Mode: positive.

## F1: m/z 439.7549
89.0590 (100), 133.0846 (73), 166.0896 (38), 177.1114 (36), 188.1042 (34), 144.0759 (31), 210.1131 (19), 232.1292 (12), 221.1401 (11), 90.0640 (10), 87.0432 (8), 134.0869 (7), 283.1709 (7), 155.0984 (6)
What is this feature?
Small ions: 144.0759 C5H10N3O2+, 89.0590 C4H9O2+, 87.0432 C4H7O2+. Commonly read as 89.0590 (polyethylene glycol unit), though other structures fit. Formula: undetermined. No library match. RT 3.3 min.

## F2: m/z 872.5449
872.5374 (100, C38H82NO20+ precursor), 133.0847 (55, C6H13O3+ (*CCOCCOCCO)), 89.0586 (43, C4H9O2+ (*CCOCCO)), 177.1140 (10, C11H15NO+•), 855.5119 (9, C38H79O20+), 221.1326 (7, C17H17+), 337.1798 (7, C22H25O3+), 149.0980 (7), 550.2134 (6), 266.1738 (6, C15H24NO3+), 641.6007 (6), 776.5620 (5), 103.0393 (5, C4H7O3+), 119.0860 (5, C9H11+)
Identity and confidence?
Likely OCCOCCOCCOCCOCCOCCOCCOCCOCCOCCOCCOCCOCCOCCOCCOCCOCCOCCOCCO (C38H78O20, [M+NH4]+). RT 3.3 min.
Chance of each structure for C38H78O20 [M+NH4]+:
- 0.72 OCCOCCOCCOCCOCCOCCOCCOCCOCCOCCOCCOCCOCCOCCOCCOCCOCCOCCOCCO
- 0.28 something else

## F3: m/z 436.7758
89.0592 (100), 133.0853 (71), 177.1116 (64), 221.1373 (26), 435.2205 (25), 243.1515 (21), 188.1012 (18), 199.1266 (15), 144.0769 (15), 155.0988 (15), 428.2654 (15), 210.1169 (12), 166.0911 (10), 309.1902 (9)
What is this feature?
Small ions: 89.0592 C4H9O2+. Commonly read as 89.0592 (polyethylene glycol unit), though other structures fit. Formula: undetermined. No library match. RT 3.3 min.

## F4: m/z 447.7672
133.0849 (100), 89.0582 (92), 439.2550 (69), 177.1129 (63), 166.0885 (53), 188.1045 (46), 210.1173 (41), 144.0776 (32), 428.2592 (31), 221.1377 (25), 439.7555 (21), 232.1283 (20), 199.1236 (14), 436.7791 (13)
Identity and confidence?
Formula: undetermined. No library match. RT 3.3 min.

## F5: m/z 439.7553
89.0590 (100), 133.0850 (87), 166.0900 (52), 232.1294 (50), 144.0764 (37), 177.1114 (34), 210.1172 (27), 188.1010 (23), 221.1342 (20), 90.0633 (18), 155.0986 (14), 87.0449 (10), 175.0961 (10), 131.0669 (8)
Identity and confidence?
Small ions: 89.0590 C4H9O2+, 87.0449 C4H7O2+. Commonly read as 89.0590 (polyethylene glycol unit), though other structures fit. Formula: undetermined. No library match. RT 3.3 min.

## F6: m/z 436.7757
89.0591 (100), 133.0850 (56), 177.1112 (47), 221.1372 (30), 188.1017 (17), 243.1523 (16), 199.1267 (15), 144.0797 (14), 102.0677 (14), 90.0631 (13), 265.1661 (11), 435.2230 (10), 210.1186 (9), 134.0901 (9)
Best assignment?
Small ions: 144.0797 C10H10N+, 89.0591 C4H9O2+. Commonly read as 89.0591 (polyethylene glycol unit), though other structures fit. Formula: undetermined. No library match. RT 3.3 min.

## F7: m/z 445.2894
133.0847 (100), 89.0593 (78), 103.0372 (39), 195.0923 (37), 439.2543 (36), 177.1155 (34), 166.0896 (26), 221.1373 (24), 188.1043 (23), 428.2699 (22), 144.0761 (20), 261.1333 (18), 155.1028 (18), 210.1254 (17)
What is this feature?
Small ions: 144.0761 C5H10N3O2+, 89.0593 C4H9O2+. Commonly read as 89.0593 (polyethylene glycol unit), though other structures fit. Formula: undetermined. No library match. RT 3.3 min.

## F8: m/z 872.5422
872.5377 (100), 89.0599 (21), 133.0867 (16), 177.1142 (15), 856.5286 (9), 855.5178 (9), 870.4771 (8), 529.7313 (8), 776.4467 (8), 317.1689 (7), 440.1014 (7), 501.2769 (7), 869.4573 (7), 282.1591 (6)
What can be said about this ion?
Tentative composition C38H82NO20+. RT 3.3 min.

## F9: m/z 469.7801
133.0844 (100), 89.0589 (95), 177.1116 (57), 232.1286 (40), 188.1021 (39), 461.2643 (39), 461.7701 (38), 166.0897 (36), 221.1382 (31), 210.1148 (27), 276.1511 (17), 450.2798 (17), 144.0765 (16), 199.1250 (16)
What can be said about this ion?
Small ions: 89.0589 C4H9O2+. Commonly read as 89.0589 (polyethylene glycol unit), though other structures fit. Formula: undetermined. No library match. RT 3.3 min.

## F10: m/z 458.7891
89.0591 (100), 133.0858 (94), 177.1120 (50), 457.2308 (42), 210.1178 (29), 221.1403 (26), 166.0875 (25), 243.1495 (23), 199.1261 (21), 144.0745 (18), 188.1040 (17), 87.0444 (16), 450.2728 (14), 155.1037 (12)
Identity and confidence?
Small ions: 89.0591 C4H9O2+, 87.0444 C4H7O2+. Commonly read as 89.0591 (polyethylene glycol unit), though other structures fit. Formula: undetermined. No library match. RT 3.3 min.

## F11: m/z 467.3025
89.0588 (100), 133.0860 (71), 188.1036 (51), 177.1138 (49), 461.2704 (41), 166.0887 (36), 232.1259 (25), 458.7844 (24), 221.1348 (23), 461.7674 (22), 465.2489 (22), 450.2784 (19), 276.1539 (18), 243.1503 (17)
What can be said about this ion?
Tentative composition C26H43O7+. This scan alone may not settle the call. RT 3.3 min.

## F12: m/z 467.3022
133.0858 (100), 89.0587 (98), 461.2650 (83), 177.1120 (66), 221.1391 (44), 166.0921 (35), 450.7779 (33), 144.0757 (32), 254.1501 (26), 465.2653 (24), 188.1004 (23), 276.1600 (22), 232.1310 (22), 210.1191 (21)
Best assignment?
Tentative composition C26H43O7+. This scan alone may not settle the call. Some main peaks are unassigned, so the spectrum may be mixed. RT 3.3 min.

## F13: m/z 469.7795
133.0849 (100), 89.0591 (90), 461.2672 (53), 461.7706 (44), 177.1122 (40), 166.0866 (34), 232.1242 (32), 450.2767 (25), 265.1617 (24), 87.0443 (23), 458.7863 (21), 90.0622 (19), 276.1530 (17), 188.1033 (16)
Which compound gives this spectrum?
Small ions: 89.0591 C4H9O2+, 87.0443 C4H7O2+. Commonly read as 89.0591 (polyethylene glycol unit), though other structures fit. Formula: undetermined. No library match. RT 3.4 min.

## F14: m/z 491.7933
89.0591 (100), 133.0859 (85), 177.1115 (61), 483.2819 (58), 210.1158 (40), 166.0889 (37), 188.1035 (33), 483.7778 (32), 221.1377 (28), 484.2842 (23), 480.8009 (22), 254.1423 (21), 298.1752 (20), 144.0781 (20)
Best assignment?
Small ions: 133.0859 C6H13O3+, 89.0591 C4H9O2+. Commonly read as 133.0859 (polyethylene glycol unit), 89.0591 (polyethylene glycol unit), though other structures fit. Formula: undetermined. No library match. RT 3.4 min.

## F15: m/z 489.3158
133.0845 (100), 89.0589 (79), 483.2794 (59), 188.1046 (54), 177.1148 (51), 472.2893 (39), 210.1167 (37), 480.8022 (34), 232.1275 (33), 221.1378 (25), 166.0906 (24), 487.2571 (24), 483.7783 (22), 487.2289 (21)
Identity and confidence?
Mass differences fit NH3 to 472.2893. Small ions: 89.0589 C4H9O2+. Commonly read as 89.0589 (polyethylene glycol unit), though other structures fit. Formula: undetermined. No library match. RT 3.4 min.

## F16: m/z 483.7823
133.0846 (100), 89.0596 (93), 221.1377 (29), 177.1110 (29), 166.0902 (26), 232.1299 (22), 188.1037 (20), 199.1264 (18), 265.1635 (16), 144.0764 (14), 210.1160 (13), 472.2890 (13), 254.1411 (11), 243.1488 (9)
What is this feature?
Small ions: 89.0596 C4H9O2+. Commonly read as 89.0596 (polyethylene glycol unit), though other structures fit. Formula: undetermined. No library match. RT 3.4 min.

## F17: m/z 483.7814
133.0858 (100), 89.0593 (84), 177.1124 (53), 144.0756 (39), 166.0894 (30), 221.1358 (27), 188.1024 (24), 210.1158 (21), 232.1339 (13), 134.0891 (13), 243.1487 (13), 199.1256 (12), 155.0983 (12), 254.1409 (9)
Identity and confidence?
Small ions: 144.0756 C5H10N3O2+, 89.0593 C4H9O2+. Commonly read as 89.0593 (polyethylene glycol unit), though other structures fit. Formula: undetermined. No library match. RT 3.4 min.

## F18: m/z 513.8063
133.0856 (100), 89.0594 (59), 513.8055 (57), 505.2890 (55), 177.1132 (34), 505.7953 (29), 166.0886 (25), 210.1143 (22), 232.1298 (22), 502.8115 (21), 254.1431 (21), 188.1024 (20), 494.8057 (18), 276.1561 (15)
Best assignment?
Small ions: 89.0594 C4H9O2+. Commonly read as 89.0594 (polyethylene glycol unit), though other structures fit. Formula: undetermined. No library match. RT 3.4 min.

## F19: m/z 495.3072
133.0850 (100), 89.0592 (84), 177.1132 (48), 155.0995 (40), 199.1251 (32), 221.1423 (21), 124.0816 (17), 102.0670 (16), 146.0935 (11), 131.0686 (8), 87.0446 (8, C4H7O2+), 103.0374 (8), 175.0965 (8, C8H15O4+), 178.1151 (8)
What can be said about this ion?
Tentative composition C29H44NaO5+. This ion alone may not settle the call. RT 3.4 min.

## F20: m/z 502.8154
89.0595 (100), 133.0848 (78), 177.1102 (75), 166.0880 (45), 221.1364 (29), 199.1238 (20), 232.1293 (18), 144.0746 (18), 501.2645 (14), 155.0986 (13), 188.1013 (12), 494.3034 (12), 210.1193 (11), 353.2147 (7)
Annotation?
Small ions: 89.0595 C4H9O2+. Commonly read as 89.0595 (polyethylene glycol unit), though other structures fit. Formula: undetermined. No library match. RT 3.4 min.

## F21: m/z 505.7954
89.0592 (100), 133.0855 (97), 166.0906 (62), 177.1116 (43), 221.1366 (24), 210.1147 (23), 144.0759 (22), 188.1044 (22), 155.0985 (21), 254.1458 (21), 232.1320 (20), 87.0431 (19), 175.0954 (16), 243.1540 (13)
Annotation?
Small ions: 144.0759 C5H10N3O2+, 89.0592 C4H9O2+, 87.0431 C4H7O2+. Commonly read as 89.0592 (polyethylene glycol unit), though other structures fit. Formula: undetermined. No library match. RT 3.4 min.

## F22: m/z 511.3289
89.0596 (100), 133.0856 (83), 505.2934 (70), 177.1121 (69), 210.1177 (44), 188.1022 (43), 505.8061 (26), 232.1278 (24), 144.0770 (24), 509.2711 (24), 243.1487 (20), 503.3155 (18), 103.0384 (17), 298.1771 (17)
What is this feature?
Tentative composition C28H47O8+. This scan alone may not settle the call. Some main peaks are unassigned, so the spectrum may be mixed. RT 3.4 min.

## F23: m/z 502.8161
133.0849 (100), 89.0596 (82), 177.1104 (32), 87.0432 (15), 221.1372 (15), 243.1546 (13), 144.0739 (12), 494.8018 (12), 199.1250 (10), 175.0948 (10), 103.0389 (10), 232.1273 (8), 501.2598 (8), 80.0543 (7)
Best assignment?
Small ions: 103.0389 C4H7O3+, 89.0596 C4H9O2+, 87.0432 C4H7O2+. Commonly read as 89.0596 (polyethylene glycol unit), though other structures fit. Formula: undetermined. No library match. RT 3.5 min.

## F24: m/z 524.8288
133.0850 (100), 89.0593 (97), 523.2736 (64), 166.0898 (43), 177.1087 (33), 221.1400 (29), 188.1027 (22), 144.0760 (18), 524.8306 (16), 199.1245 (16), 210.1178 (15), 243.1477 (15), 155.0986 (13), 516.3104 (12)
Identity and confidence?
Small ions: 144.0760 C5H10N3O2+, 89.0593 C4H9O2+. Commonly read as 89.0593 (polyethylene glycol unit), though other structures fit. Formula: undetermined. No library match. RT 3.5 min.

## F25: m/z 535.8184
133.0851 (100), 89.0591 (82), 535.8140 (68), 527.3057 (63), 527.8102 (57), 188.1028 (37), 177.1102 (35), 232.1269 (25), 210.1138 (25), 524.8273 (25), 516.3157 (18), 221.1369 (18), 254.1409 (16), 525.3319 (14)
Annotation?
Small ions: 89.0591 C4H9O2+. Commonly read as 89.0591 (polyethylene glycol unit), though other structures fit. Formula: undetermined. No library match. RT 3.5 min.

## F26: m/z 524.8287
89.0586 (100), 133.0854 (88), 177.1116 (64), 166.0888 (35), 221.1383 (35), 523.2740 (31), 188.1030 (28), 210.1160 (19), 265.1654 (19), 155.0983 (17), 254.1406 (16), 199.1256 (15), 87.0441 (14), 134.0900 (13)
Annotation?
Small ions: 89.0586 C4H9O2+, 87.0441 C4H7O2+. Commonly read as 89.0586 (polyethylene glycol unit), though other structures fit. Formula: undetermined. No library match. RT 3.5 min.

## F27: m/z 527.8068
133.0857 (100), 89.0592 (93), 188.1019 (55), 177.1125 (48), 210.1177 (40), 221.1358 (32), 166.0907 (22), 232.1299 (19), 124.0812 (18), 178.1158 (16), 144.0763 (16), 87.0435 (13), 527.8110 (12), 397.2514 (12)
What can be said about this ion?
Small ions: 89.0592 C4H9O2+, 87.0435 C4H7O2+. Commonly read as 89.0592 (polyethylene glycol unit), though other structures fit. Formula: undetermined. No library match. RT 3.5 min.

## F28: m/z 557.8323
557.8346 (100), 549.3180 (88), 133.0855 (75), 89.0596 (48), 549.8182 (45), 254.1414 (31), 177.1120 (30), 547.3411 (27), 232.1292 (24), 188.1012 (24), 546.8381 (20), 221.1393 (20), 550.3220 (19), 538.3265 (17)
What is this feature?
Small ions: 89.0596 C4H9O2+. Commonly read as 89.0596 (polyethylene glycol unit), though other structures fit. Formula: undetermined. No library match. RT 3.5 min.

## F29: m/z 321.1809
321.1808 (100, C17H25N2O4+ precursor), 303.1689 (87, C17H23N2O3+), 168.0995 (84), 150.0904 (52, C9H12NO+), 178.0845 (51), 126.0917 (42, C7H12NO+), 275.1753 (39, C16H23N2O2+), 108.0802 (33, C7H10N+), 215.1290 (33, C14H17NO+•), 196.0955 (30, C10H14NO3+), 136.0744 (29, C8H10NO+), 293.1803 (19), 304.1759 (17, C17H24N2O3+•), 83.0845 (16, C6H11+)
Annotation?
Likely formula C17H24N2O4 ([M+H]+, ion C17H25N2O4+). RT 3.5 min.

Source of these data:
Sample origin: Homo sapiens
MS platform: maXis
Study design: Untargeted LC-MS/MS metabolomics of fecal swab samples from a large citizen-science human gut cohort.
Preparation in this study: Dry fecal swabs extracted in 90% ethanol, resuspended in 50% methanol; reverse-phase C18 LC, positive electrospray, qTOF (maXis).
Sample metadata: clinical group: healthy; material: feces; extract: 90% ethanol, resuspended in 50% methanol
Dataset: AmericanGut3K dataset
Keywords: Fecal
